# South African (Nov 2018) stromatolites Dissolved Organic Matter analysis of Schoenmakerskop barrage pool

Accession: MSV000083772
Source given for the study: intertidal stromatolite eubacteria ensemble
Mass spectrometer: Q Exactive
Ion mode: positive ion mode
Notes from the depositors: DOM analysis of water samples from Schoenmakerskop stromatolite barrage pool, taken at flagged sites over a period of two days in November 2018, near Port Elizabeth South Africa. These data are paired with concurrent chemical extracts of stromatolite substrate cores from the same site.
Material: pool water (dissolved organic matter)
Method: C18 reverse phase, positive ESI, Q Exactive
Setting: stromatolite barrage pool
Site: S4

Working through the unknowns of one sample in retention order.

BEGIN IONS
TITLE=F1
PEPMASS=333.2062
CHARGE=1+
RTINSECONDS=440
95.0854 21 C7H11+
107.0854 25 C8H11+
109.0648 22 C7H9O+
119.0855 21 C9H11+
133.1010 20 C10H13+
145.1011 23 C11H13+ loss of C9H16O4
171.1167 21 C13H15+ loss of C7H14O4
187.1116 20 C13H15O+ loss of C7H14O3
269.1535 23 C18H21O2+ loss of C2H8O2
269.1894 26 C19H25O+ loss of CH2O2 + H2O
287.1650 26 C18H23O3+ loss of C2H6O
287.2008 41 C19H27O2+ loss of CH2O2
297.1483 29
297.1850 22 C20H25O2+ loss of 2 H2O
315.1218 22
315.1591 57
315.1958 51 C20H27O3+ loss of H2O
333.2061 100 C20H29O4+ precursor
END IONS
Ion C20H29O4+, likely [M+H]+ of C20H28O4; structure open.

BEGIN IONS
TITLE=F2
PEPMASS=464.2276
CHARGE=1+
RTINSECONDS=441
107.0857 19 C8H11+
119.0856 18 C9H11+
123.0802 19
133.1013 15 C10H13+
355.1909 20 C22H27O4+ loss of C2H7NO4
365.1744 19 C23H25O4+ loss of CH9NO4
369.1697 18 C22H25O5+ loss of C2H9NO3
383.1836 31
383.2268 23
387.1815 16 C22H27O6+ loss of C2H7NO2
397.1635 16 C23H25O6+ loss of CH9NO2
401.1955 33 C23H29O6+ loss of CH5NO2
411.1711 25
411.2265 23 C21H33NO7+•
429.1866 100
429.2363 18
447.2008 61 C24H31O8+ loss of NH3
464.2258 25 C24H34NO8+ precursor
END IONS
Best ion formula, uncertain: C24H34NO8+.

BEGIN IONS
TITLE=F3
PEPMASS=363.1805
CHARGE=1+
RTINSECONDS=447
81.0700 25 C6H9+
95.0855 26 C7H11+
107.0855 19 C8H11+
109.0649 18 C7H9O+
119.0854 18 C9H11+
157.1014 18 C12H13+
161.0961 17 C11H13O+
166.0534 20
257.1537 19 C17H21O2+ loss of C3H6O4
271.1692 19 C18H23O2+ loss of C2H4O4
285.1484 21 C18H21O3+ loss of C2H6O3
299.1644 37 C19H23O3+ loss of CH2O2 + H2O
299.2039 47
317.1733 44
327.1585 24 C20H23O4+ loss of 2 H2O
345.1697 75 C20H25O5+ loss of H2O
346.1705 18
363.1785 100 C20H27O6+ precursor
END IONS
Ion C20H27O6+, likely [M+H]+ of C20H26O6; structure open.

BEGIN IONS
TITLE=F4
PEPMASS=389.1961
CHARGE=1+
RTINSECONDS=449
107.0855 16 C8H11+
109.1012 20 C8H13+
119.0855 14 C9H11+
121.1012 14
123.0804 26
133.1010 11 C10H13+
147.1167 13 C11H15+
165.0911 15 C10H13O2+
183.1016 100 C10H15O3+
183.1371 21 C11H19O2+
201.0464 66
325.1801 17 C21H25O3+ loss of CH2O2 + H2O
329.1751 11 C20H25O4+ loss of C2H4O2
343.1907 16 C21H27O4+ loss of CH2O2
353.1749 12 C22H25O4+ loss of 2 H2O
371.1476 11
371.1853 32 C22H27O5+ loss of H2O
389.1943 71 C22H29O6+ precursor
END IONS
Ion C22H29O6+, likely [M+H]+ of C22H28O6; structure open.

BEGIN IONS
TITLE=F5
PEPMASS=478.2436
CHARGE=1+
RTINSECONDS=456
95.0855 24 C7H11+
107.0856 26 C8H11+
109.0648 32 C7H9O+
119.0856 28 C9H11+
121.1012 32
133.1012 32 C10H13+
149.0956 28 C10H13O+
159.1167 31 C12H15+
161.0962 25 C11H13O+
337.1801 25 C22H25O3+ loss of C3H11NO5
383.1838 24 C23H27O5+ loss of C2H9NO3
397.2006 64 C24H29O5+ loss of CH7NO3
415.2170 51
425.1881 59
425.2373 28
443.2045 100
461.2228 76
478.2410 39 C25H36NO8+ precursor
END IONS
Ion C25H36NO8+, likely [M+NH4]+ of C25H32O8; structure open.

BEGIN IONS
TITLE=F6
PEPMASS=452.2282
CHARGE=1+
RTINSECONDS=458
107.0858 23 C8H11+
109.0650 21 C7H9O+
109.1012 21 C8H13+
119.0856 25 C9H11+
121.1013 21
123.0804 22
161.0966 21 C11H13O+
343.1899 22 C21H27O4+ loss of C2H7NO4
357.1699 29 C21H25O5+ loss of C2H9NO3
371.1848 56 C22H27O5+ loss of CH7NO3
371.2234 23
389.1972 55 C22H29O6+ loss of CH5NO2
399.1708 40
399.2243 42 C20H33NO7+•
403.1766 30 C22H27O7+ loss of CH7NO
417.1870 100
417.2311 32
435.2023 57 C23H31O8+ loss of NH3
END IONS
Ion formula C23H34NO8+; adduct and structure open.

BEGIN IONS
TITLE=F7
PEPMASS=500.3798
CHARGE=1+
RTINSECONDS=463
81.0700 2
95.0855 2
97.0651 2
99.0804 5 C6H11O+
101.0963 3
107.0854 1
109.0649 1
115.0754 9 C6H11O2+
117.0910 100 C6H13O2+
149.0961 1
175.1329 45 C9H19O3+
233.1748 14 C12H25O4+
251.1853 3
291.2181 3
309.2276 3
447.3470 3
465.2285 2
483.3521 8 C24H51O9+ loss of NH3
END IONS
[M+NH4]+ of C24H50O9, probably PPG (8), CC(O)COC(C)COC(C)COC(C)COC(C)COC(C)COC(C)COC(C)CO. Class: Organooxygen compounds.
Possible structures for C24H50O9 [M+NH4]+ (probability): PPG (8), CC(O)COC(C)COC(C)COC(C)COC(C)COC(C)COC(C)COC(C)CO: 0.77; OCCCOCCCOCCCOCCCOCCCOCCCOCCCOCCCO: 0.05; CC(O)COC(C)COC(C)COC(C)COCC(C)OCC(C)OCC(C)OCC(C)O: 0.04; something else: 0.14

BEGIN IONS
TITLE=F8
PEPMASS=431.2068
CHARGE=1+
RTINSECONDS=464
107.0855 28 C8H11+
109.1012 20 C8H13+
119.0855 42 C9H11+
133.1010 21 C10H13+
135.0804 38 C9H11O+
149.0957 23 C10H13O+
161.0961 23 C11H13O+
189.0910 27 C12H13O2+
225.0910 28 C15H13O2+
251.1066 35 C17H15O2+ loss of C7H16O5
273.0677 22
283.1342 23
371.1877 20
385.2041 29
395.1814 21
413.1917 42
413.2357 28
431.2061 100 C24H31O7+ precursor
END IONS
Ion formula C24H31O7+; adduct and structure open.

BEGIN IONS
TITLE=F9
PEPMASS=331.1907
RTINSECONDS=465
81.0701 10 C6H9+
93.0701 10 C7H9+
95.0492 10 C6H7O+
95.0855 11 C7H11+
119.0855 10 C9H11+
135.0804 11 C9H11O+ loss of C11H16O3
145.1016 12 C11H13+ loss of C9H14O4
157.1010 11 C12H13+ loss of C8H14O4
161.1075 38
225.1282 10 C16H17O+ loss of C4H10O3
267.1748 14 C19H23O+ loss of CH2O2 + H2O
271.1335 11 C17H19O3+ loss of C3H8O
285.1491 14 C18H21O3+ loss of C2H6O
285.1849 20 C19H25O2+ loss of CH2O2
295.1692 11 C20H23O2+ loss of 2 H2O
313.1440 19
313.1800 35 C20H25O3+ loss of H2O
331.1899 100 C20H27O4+ precursor
END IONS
Ion formula C20H27O4+; adduct and structure open.

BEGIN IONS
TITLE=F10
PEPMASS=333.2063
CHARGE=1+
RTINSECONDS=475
81.0700 18 C6H9+
95.0855 23 C7H11+
107.0855 26 C8H11+
109.0648 19 C7H9O+
109.1012 22 C8H13+
119.0856 24 C9H11+
133.1012 22 C10H13+
135.0806 18 C9H11O+ loss of C11H18O3
145.1012 23 C11H13+ loss of C9H16O4
157.1010 20 C12H13+ loss of C8H16O4
269.1541 20 C18H21O2+ loss of C2H8O2
269.1900 25 C19H25O+ loss of CH2O2 + H2O
287.1641 25 C18H23O3+ loss of C2H6O
287.2001 24 C19H27O2+ loss of CH2O2
297.1852 22 C20H25O2+ loss of 2 H2O
315.1591 71
315.1959 54 C20H27O3+ loss of H2O
333.2058 100 C20H29O4+ precursor
END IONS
Ion C20H29O4+, likely [M+H]+ of C20H28O4; structure open.

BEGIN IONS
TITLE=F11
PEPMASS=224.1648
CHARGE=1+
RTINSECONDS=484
95.0854 3 C7H11+ loss of C6H11NO2
107.0856 4 C8H11+ loss of C5H11NO2
113.9638 11
119.0489 3 C8H7O+ loss of C5H15NO
131.9742 5
138.0999 3
141.9589 11
150.0908 3 C9H12NO+ loss of C4H10O
155.9752 3
159.9691 12
164.1062 21 C10H14NO+ loss of C3H8O
177.9562 2
178.1221 5 C11H16NO+ loss of C2H6O
200.9718 5
206.1250 3
206.1325 3
206.1539 57 C13H20NO+ loss of H2O
224.1644 100 C13H22NO2+ precursor
END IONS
Ion C13H22NO2+, likely [M+H]+ of C13H21NO2; structure open. A better scan would help confirm this.
Possible structures for C13H21NO2 [M+H]+ (probability): CC(C)C=C1CC(C)(O)C2CCCN2C1=O: 0.19; something else: 0.81

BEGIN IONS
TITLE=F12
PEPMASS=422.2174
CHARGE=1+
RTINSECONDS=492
83.0493 100 C5H7O+
101.0598 71 C5H9O2+
169.0859 10 C9H13O3+
183.1015 14 C10H15O3+
201.1120 15 C10H17O4+
211.1480 7 C16H19+
299.1641 8 C19H23O3+ loss of C3H9NO4
341.1746 13 C21H25O4+ loss of CH7NO3
341.2119 11
359.1851 15 C21H27O5+ loss of CH5NO2
359.2227 10
369.1695 23 C22H25O5+ loss of 2 H2O + NH3
369.2075 9
387.1793 27 C22H27O6+ loss of H2O + NH3
387.2177 19
405.1871 23
405.2298 9
422.2154 10 C22H32NO7+ precursor
END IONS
Ion C22H32NO7+, likely [M+NH4]+ of C22H28O7; structure open.
Possible structures for C22H28O7 [M+NH4]+ (probability): Scytalidic-acid, CCCCCC1CC2=C(CC(O)(CCCC)CC3=C1C(=O)OC3=O)C(=O)OC2=O: 0.18; something else: 0.82

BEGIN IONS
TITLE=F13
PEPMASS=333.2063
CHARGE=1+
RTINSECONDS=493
81.0701 19 C6H9+
95.0855 25 C7H11+
107.0855 20 C8H11+
109.1012 27 C8H13+
119.0856 28 C9H11+
121.1012 20
133.1011 19 C10H13+
135.0804 23 C9H11O+ loss of C11H18O3
145.1013 20 C11H13+ loss of C9H16O4
159.1171 21 C12H15+ loss of C8H14O4
171.1166 22 C13H15+ loss of C7H14O4
269.1899 28 C19H25O+ loss of CH2O2 + H2O
287.1643 20 C18H23O3+ loss of C2H6O
287.2003 22 C19H27O2+ loss of CH2O2
297.1851 30 C20H25O2+ loss of 2 H2O
315.1591 39
315.1958 63 C20H27O3+ loss of H2O
333.2059 100 C20H29O4+ precursor
END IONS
Ion C20H29O4+, likely [M+H]+ of C20H28O4; structure open.

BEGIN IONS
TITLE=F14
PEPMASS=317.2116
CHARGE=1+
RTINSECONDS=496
81.0701 32 C6H9+
93.0699 28 C7H9+
95.0856 30 C7H11+
107.0855 35 C8H11+
109.0649 30 C7H9O+
109.1013 29 C8H13+
119.0856 37 C9H11+ loss of C11H18O3
121.1013 35
133.1012 37 C10H13+ loss of C10H16O3
145.1014 33 C11H13+ loss of C9H16O3
149.0964 37 C10H13O+ loss of C10H16O2
159.1168 29 C12H15+ loss of C8H14O3
271.1696 35 C18H23O2+ loss of C2H6O
281.1902 27 C20H25O+ loss of 2 H2O
299.1284 29
299.1642 56
299.2009 69 C20H27O2+ loss of H2O
317.2113 100 C20H29O3+ precursor
END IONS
Ion C20H29O3+, likely [M+H]+ of C20H28O3; structure open.
Possible structures for C20H28O3 [M+H]+ (probability): CC1=CCCC2(C)OC2CCC(C)=CC2OC(=O)C(C)=C2CC1: 0.27; phomactin N, C=C1CCC2(C)C(=C)C(=CCC2C)C(=O)C2OC2(C)CCC1O: 0.05; something else: 0.68

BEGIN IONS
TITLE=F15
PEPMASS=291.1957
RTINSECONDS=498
81.0701 40 C6H9+
95.0492 44 C6H7O+ loss of C12H20O2
95.0856 49 C7H11+ loss of C11H16O3
99.0441 46 C5H7O2+ loss of C13H20O
105.0700 41 C8H9+ loss of C10H18O3
107.0855 49 C8H11+ loss of C10H16O3
109.1013 43 C8H13+ loss of C10H14O3
119.0858 52 C9H11+ loss of C9H16O3
121.1009 38
133.1013 40 C10H13+ loss of C8H14O3
135.0803 38 C9H11O+ loss of C9H16O2
145.1012 50 C11H13+ loss of C7H14O3
171.1170 43 C13H15+ loss of C5H12O3
189.1274 37 C13H17O+ loss of C5H10O2
233.1540 38 C15H21O2+ loss of C3H6O
273.1488 70
273.1848 99 C18H25O2+ loss of H2O
291.1953 100 C18H27O3+ precursor
END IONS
Ion C18H27O3+, likely [M+H]+ of C18H26O3; structure open.

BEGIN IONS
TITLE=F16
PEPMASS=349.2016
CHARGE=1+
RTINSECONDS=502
95.0856 26 C7H11+
107.0855 29 C8H11+
109.1013 30 C8H13+
119.0859 27 C9H11+
121.1012 23
135.0807 25 C9H11O+
145.1012 24 C11H13+
157.1011 23 C12H13+ loss of C8H16O5
159.1169 29 C12H15+ loss of C8H14O5
243.1746 27 C17H23O+ loss of C3H6O4
285.1851 51 C19H25O2+ loss of CH2O2 + H2O
289.1798 25 C18H25O3+ loss of C2H4O2
303.1955 45 C19H27O3+ loss of CH2O2
313.1806 41 C20H25O3+ loss of 2 H2O
331.1533 23
331.1902 95 C20H27O4+ loss of H2O
332.1933 49
349.2000 100 C20H29O5+ precursor
END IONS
Ion C20H29O5+, likely [M+H]+ of C20H28O5; structure open.

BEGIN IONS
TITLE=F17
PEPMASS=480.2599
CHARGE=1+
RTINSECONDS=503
95.0857 24 C7H11+
107.0858 22 C8H11+
109.0649 18 C7H9O+
109.1012 18 C8H13+
119.0858 20 C9H11+
135.0802 20 C9H11O+
146.0605 29
149.0964 20 C10H13O+
229.0608 24
230.0688 100
277.0645 56
371.2253 19
381.2050 19 C24H29O4+ loss of CH9NO4
399.2166 23 C24H31O5+ loss of CH7NO3
417.2326 23
427.2054 29
445.2220 60 C25H33O7+ loss of H2O + NH3
463.2421 24
END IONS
Ion formula C25H38NO8+; adduct and structure open.

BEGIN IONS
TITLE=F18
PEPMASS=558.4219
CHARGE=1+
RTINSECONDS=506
81.0701 1
95.0857 1
97.0650 3
99.0805 5 C6H11O+
101.0964 3
107.0858 1
115.0755 10 C6H11O2+
117.0911 100 C6H13O2+
137.0961 1
158.1182 1
175.1330 41 C9H19O3+
233.1749 14 C12H25O4+
251.1848 2
291.2185 3
309.2279 1
367.2702 1
447.3485 2
541.3932 3
END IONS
[M+NH4]+ of C27H56O10; best candidate, uncertain: PPG (9), CC(O)COC(C)COC(C)COC(C)COC(C)COC(C)COC(C)COC(C)COC(C)CO.
Possible structures for C27H56O10 [M+NH4]+ (probability): PPG (9), CC(O)COC(C)COC(C)COC(C)COC(C)COC(C)COC(C)COC(C)COC(C)CO: 0.67; something else: 0.33

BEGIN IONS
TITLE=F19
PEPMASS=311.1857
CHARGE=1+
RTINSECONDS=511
93.0699 4 C7H9+
95.0856 6 C7H11+
99.0804 5 C6H11O+
107.0856 5 C8H11+
109.1012 7 C8H13+
116.0707 11
121.1012 7
123.0805 7
139.1118 10 C9H15O+ loss of C8H12O4
167.1068 47 C10H15O2+ loss of C7H12O3
183.1017 17 C10H15O3+ loss of C7H12O2
185.1172 4 C10H17O3+ loss of C7H10O2
209.1173 24 C12H17O3+ loss of C5H10O2
237.1121 16 C13H17O4+ loss of C4H10O
265.1800 100 C16H25O3+ loss of CH2O2
275.2010 4
293.1750 97 C17H25O4+ loss of H2O
311.1886 17 C17H27O5+ precursor
END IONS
Ion C17H27O5+, likely [M+H]+ of C17H26O5; structure open. A better scan would help confirm this.

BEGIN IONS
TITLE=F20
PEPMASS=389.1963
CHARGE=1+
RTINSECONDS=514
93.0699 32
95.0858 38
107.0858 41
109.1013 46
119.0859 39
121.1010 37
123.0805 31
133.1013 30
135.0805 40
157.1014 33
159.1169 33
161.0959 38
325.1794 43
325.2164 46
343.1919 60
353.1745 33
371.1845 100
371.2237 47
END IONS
Neutral losses: H2O to 371.1845, 2 H2O to 353.1745, CH2O2 + H2O to 325.1794. Fragments with one fitting formula: 159.1169 C12H15+, 157.1014 C12H13+, 135.0805 C9H11O+, 133.1013 C10H13+, 119.0859 C9H11+, 109.1013 C8H13+, 107.0858 C8H11+, 95.0858 C7H11+, 93.0699 C7H9+.

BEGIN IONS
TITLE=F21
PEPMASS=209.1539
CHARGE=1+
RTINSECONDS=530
84.9598 18
93.0701 6 C7H9+ loss of C6H12O2
95.0492 10 C6H7O+ loss of C7H14O
95.0855 4 C7H11+ loss of C6H10O2
99.0442 4 C5H7O2+ loss of C8H14
107.0855 9 C8H11+ loss of C5H10O2
109.1014 5 C8H13+ loss of C5H8O2
121.1012 8
133.1013 8 C10H13+ loss of C3H8O2
135.0809 6 C9H11O+ loss of C4H10O
143.9967 4
149.0603 5
149.0962 5 C10H13O+ loss of C3H8O
149.1327 11 C11H17+ loss of C2H4O2
153.0910 17 C9H13O2+ loss of C4H8
173.1326 8 C13H17+ loss of 2 H2O
191.1430 13 C13H19O+ loss of H2O
209.1537 100 C13H21O2+ precursor
END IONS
Ion C13H21O2+, likely [M+H]+ of C13H20O2; structure open.

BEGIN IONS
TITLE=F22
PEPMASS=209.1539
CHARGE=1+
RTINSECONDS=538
81.0701 23 C6H9+ loss of C7H12O2
84.9599 75
93.0699 27 C7H9+ loss of C6H12O2
95.0855 28 C7H11+ loss of C6H10O2
105.0699 18 C8H9+ loss of C5H12O2
107.0856 51 C8H11+ loss of C5H10O2
109.1012 18 C8H13+ loss of C5H8O2
121.1013 29
131.0853 25 C10H11+ loss of C3H10O2
133.1013 40 C10H13+ loss of C3H8O2
135.0804 27 C9H11O+ loss of C4H10O
143.9969 25
149.0962 41 C10H13O+ loss of C3H8O
151.1120 22 C10H15O+ loss of C3H6O
173.1326 24 C13H17+ loss of 2 H2O
177.0911 19
191.1429 22 C13H19O+ loss of H2O
209.1535 100 C13H21O2+ precursor
END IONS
Ion formula C13H21O2+; adduct and structure open.

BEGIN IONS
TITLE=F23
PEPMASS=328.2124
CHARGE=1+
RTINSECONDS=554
93.0699 6 C7H9+
107.0855 5 C8H11+
111.0805 17 C7H11O+
139.0390 53 C7H7O3+ loss of C10H23NO2
149.0962 11 C10H13O+ loss of C7H17NO4
181.0496 93
190.0499 10
191.1064 6
199.0601 100 C9H11O5+ loss of C8H19N
204.1384 16
209.1172 27 C12H17O3+ loss of C5H13NO2
237.1124 5
265.1812 4
275.2009 6
279.1598 4 C16H23O4+ loss of CH7NO
293.1745 6 C17H25O4+ loss of H2O + NH3
293.2099 7
300.1237 9
END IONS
Ion C17H30NO5+, likely [M+NH4]+ of C17H26O5; structure open.

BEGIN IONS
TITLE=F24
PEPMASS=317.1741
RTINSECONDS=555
81.0701 27 C6H9+
93.0700 27 C7H9+
95.0856 30 C7H11+
105.0700 25 C8H9+
107.0855 33 C8H11+
109.1012 34 C8H13+
119.0856 34 C9H11+ loss of C10H14O4
121.1013 25
133.1013 29 C10H13+ loss of C9H12O4
145.1012 28 C11H13+ loss of C8H12O4
157.1012 25 C12H13+ loss of C7H12O4
159.1172 28 C12H15+ loss of C7H10O4
171.1170 49 C13H15+ loss of C6H10O4
257.1543 43 C17H21O2+ loss of C2H4O2
271.1696 29 C18H23O2+ loss of CH2O2
299.1646 49 C19H23O3+ loss of H2O
299.2009 57
317.1743 100 C19H25O4+ precursor
END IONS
Ion formula C19H25O4+; adduct and structure open.

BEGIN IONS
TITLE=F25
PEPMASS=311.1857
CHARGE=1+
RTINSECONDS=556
111.0440 5 C6H7O2+
125.0596 1
153.0546 10 C8H9O3+ loss of C9H18O2
163.1118 1
181.0495 5 C9H9O4+ loss of C8H18O
181.1222 3
191.1066 5 C12H15O2+ loss of C5H12O3
209.1172 100 C12H17O3+ loss of C5H10O2
219.1016 1
237.1122 79 C13H17O4+ loss of C4H10O
255.1227 16 C13H19O5+ loss of C4H8
293.1748 7 C17H25O4+ loss of H2O
311.1856 6 C17H27O5+ precursor
END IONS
Ion C17H27O5+, likely [M+H]+ of C17H26O5; structure open.
